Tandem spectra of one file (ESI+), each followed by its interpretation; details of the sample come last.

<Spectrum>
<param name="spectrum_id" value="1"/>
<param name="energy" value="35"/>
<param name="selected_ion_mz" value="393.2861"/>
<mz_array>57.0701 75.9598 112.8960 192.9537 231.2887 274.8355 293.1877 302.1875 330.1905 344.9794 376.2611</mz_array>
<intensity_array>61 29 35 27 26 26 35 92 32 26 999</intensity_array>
<ann>"C4H9+" "" "" "" "" "" "" "" "" "" "C21H34N3O3+ (loss of NH3)"</ann>
</Spectrum>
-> Ion formula probably C21H37N4O3+. A better scan would help confirm this. Retention 531 s.

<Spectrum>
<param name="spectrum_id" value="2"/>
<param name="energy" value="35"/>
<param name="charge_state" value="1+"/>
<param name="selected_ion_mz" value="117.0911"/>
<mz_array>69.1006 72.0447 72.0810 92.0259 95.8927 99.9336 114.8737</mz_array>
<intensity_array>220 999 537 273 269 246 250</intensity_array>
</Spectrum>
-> Ion C6H13O2+, likely [M+H]+ of C6H12O2; structure open. Much of the strong signal is not assigned to this ion. Retention 533 s.

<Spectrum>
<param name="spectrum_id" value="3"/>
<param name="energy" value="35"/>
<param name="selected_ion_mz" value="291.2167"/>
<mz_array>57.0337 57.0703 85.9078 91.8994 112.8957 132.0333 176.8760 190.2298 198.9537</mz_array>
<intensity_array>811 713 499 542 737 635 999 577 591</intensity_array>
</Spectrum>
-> Ion formula probably C15H31O5+. Much of the strong signal is not assigned to this ion. Retention 532 s.

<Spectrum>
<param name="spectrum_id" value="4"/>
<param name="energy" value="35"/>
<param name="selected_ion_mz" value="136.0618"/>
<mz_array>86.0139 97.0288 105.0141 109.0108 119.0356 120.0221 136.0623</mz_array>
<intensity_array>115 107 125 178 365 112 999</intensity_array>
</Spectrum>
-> The ion is C5H6N5+. Retention 533 s.

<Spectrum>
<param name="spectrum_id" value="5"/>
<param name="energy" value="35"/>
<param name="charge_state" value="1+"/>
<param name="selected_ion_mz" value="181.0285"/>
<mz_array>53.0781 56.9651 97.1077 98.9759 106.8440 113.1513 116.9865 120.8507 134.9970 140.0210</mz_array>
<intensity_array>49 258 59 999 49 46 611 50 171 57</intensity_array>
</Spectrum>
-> Likely inorganic or metal-containing ion. Retention 530 s.

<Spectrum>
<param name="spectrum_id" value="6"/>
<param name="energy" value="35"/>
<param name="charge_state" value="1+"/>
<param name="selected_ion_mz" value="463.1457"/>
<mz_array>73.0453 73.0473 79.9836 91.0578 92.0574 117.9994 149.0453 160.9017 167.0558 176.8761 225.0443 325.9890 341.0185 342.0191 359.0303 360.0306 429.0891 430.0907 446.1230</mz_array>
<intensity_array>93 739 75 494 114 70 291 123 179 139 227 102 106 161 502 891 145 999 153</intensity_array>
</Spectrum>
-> Likely siloxane background ion. Retention 531 s.

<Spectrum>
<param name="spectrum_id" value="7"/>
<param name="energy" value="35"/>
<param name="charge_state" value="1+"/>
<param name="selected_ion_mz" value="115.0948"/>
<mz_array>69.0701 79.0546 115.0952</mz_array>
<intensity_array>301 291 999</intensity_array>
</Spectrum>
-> The ion is C6H12NO+. What was isolated is the M+1 isotope of that ion. The spectrum may be mixed. Retention 532 s.

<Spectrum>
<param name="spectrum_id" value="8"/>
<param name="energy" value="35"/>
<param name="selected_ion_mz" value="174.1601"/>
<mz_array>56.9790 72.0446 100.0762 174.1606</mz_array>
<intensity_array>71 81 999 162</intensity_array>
<ann>"" "C3H6NO+" "C5H10NO+ (loss of C3H10N2)" "C8H20N3O+ precursor"</ann>
</Spectrum>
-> Ion C8H20N3O+, likely [M+H]+ of C8H19N3O; structure open. Likely class: Carboxylic acids and derivatives. Retention 533 s.

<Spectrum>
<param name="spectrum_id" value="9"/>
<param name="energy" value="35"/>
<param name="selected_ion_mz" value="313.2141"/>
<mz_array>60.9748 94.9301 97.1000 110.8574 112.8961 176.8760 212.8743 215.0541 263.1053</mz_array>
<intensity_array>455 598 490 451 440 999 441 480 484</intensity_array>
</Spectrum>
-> The ion is C16H34KO3+. Another ion of the same compound would help confirm this. Much of the strong signal is not assigned to this ion. Retention 530 s.

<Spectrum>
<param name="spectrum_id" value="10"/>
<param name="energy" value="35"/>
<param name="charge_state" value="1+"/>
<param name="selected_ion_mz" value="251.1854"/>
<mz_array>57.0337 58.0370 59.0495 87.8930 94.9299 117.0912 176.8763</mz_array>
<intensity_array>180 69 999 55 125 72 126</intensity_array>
<ann>"C3H5O+" "" "C3H7O+" "" "" "C6H13O2+" ""</ann>
</Spectrum>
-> [M+H]+ of C12H26O5; best candidate, uncertain: Tetrapropylene glycol, CC(O)COC(C)COC(C)COC(C)CO. Likely class: Organooxygen compounds. Retention 529 s.
Structure candidates for C12H26O5 [M+H]+, most likely first: 0.53 Tetrapropylene glycol, CC(O)COC(C)COC(C)COC(C)CO; 0.06 CC(O)COC(C)COCC(C)OCC(C)O; 0.05 1-[2-[2-(2-hydroxypropoxy)propoxy]propoxy]propan-2-ol, CC(O)COCC(C)OCC(C)OCC(C)O; 0.05 CC(O)COCC(C)OC(C)COCC(C)O; 0.05 3-[3-[3-(3-hydroxypropoxy)propoxy]propoxy]propan-1-ol, OCCCOCCCOCCCOCCCO; 0.26 not listed

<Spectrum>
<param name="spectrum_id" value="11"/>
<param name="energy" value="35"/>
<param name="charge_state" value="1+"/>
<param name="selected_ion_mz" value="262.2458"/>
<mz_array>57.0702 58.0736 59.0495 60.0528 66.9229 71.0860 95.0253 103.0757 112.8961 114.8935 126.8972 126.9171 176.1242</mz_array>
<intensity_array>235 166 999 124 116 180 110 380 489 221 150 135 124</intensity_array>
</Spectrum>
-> Ion C15H33O3+, likely [M+H]+ of C15H32O3; structure open. Likely class: Organooxygen compounds. What was isolated is the M+1 isotope of that ion. Retention 533 s.

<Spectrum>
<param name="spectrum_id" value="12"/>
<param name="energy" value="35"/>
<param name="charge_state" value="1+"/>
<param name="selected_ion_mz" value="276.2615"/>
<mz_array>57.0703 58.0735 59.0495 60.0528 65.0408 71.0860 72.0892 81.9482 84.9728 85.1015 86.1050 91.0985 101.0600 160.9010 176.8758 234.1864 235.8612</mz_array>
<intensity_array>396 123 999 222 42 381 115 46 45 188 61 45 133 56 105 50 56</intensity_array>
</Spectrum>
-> Ion C16H35O3+, likely [M+H]+ of C16H34O3; structure open. What was isolated is the M+1 isotope of that ion. Retention 529 s.

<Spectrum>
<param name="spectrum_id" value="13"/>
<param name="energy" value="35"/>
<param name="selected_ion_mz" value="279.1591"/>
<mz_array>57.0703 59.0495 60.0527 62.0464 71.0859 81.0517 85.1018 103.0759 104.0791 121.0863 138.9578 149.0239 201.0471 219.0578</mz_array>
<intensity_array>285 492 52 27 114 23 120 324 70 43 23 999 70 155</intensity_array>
<ann>"C4H9+" "C3H7O+" "" "" "C5H11+" "" "C6H13+" "C5H11O2+" "" "C5H13O3+" "" "C8H5O3+" "" ""</ann>
</Spectrum>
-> Ion C16H23O4+, likely [M+H]+ of C16H22O4; structure open. Likely class: Benzene and substituted derivatives. The spectrum may be mixed. Retention 533 s.
Structure candidates for C16H22O4 [M+H]+, most likely first: 0.16 Octyl hydrogen phthalate, CCCCCCCCOC(=O)c1ccccc1C(=O)O; 0.06 Diisobutyl phthalate, CC(C)COC(=O)c1ccccc1C(=O)OCC(C)C; 0.05 Dibutyl phthalate, CCCCOC(=O)c1ccccc1C(=O)OCCCC; 0.73 not listed

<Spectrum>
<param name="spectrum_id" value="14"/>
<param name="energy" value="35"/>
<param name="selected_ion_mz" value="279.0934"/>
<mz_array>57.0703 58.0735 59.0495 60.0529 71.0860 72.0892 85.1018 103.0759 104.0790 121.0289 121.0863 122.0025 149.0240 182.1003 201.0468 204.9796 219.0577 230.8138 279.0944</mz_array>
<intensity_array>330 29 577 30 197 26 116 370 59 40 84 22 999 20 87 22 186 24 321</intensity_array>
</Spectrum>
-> Ion formula probably C18H16OP+. Much of the strong signal is not assigned to this ion. The spectrum may be mixed. Retention 532 s.

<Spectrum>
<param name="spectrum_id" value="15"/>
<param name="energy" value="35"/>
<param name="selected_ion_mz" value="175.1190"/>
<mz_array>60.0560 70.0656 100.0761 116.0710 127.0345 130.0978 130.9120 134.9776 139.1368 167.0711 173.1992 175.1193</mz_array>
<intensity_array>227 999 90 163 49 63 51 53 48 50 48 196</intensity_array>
<ann>"" "C4H8N+" "C5H10NO+ (loss of CH5N3O)" "C5H10NO2+ (loss of CH5N3)" "" "C5H12N3O+ (loss of CH3NO)" "" "" "" "" "" "C6H15N4O2+ precursor"</ann>
</Spectrum>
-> [M+H]+ of C6H14N4O2; best candidate, uncertain: Arginine, NC(N)=NCCCC(N)C(=O)O. Likely class: Carboxylic acids and derivatives. Retention 529 s.
Structure candidates for C6H14N4O2 [M+H]+, most likely first: 0.66 Arginine, NC(N)=NCCCC(N)C(=O)O; 0.34 not listed

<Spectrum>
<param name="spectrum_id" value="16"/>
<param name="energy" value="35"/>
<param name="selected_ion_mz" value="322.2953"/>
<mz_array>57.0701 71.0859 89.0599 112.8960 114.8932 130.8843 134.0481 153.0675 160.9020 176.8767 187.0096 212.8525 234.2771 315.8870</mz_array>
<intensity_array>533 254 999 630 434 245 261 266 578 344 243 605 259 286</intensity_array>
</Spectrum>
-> Formula: undetermined. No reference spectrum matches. Retention 530 s.

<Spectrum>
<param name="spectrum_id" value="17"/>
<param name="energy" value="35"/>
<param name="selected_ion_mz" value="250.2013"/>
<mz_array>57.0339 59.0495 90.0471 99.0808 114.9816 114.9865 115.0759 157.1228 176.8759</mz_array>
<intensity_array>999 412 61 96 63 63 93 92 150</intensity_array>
<ann>"C3H5O+" "C3H7O+" "" "C6H11O+" "" "" "C6H11O2+" "C9H17O2+ (loss of C3H11NO2)" ""</ann>
</Spectrum>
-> Ion formula probably C12H28NO4+. Retention 532 s.
Structure candidates for C12H24O4 [M+NH4]+, most likely first: 0.31 C=CCOCC(C)OCC(C)OCC(C)O; 0.05 2-[2-(2-prop-2-enoxypropoxy)propoxy]propan-1-ol, C=CCOC(C)COC(C)COC(C)CO; 0.64 not listed

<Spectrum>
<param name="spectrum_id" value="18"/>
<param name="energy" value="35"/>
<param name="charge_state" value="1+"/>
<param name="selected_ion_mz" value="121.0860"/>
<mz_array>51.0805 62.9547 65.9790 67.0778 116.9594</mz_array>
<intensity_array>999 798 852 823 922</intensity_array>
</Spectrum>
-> Ion formula probably C5H13O3+. Much of the strong signal is not assigned to this ion. Retention 531 s.

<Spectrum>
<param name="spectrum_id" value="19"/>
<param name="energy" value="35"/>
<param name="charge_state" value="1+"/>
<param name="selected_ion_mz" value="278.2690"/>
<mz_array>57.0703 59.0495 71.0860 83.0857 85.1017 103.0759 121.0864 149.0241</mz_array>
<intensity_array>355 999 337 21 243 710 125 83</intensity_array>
<ann>"C4H9+" "C3H7O+" "C5H11+" "" "C6H13+" "C5H11O2+" "C5H13O3+" ""</ann>
</Spectrum>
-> Tentatively 1-[2-(2-methoxyethoxy)ethoxy]decane, CCCCCCCCCCOCCOCCOC or a related isomer (C15H32O3, [M+NH4]+). Likely class: Organooxygen compounds. Retention 531 s.
Structure candidates for C15H32O3 [M+NH4]+, most likely first: 0.52 1-[2-(2-methoxyethoxy)ethoxy]decane, CCCCCCCCCCOCCOCCOC; 0.04 2-(1-decoxypropan-2-yloxy)ethanol, CCCCCCCCCCOCC(C)OCCO; 0.44 not listed

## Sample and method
Sample origin: Vibrio cholerae
MS platform: Thermo Fusion Orbitrap
Strain: N16961 background
Method: hilic pos
Material: bacterial cells
This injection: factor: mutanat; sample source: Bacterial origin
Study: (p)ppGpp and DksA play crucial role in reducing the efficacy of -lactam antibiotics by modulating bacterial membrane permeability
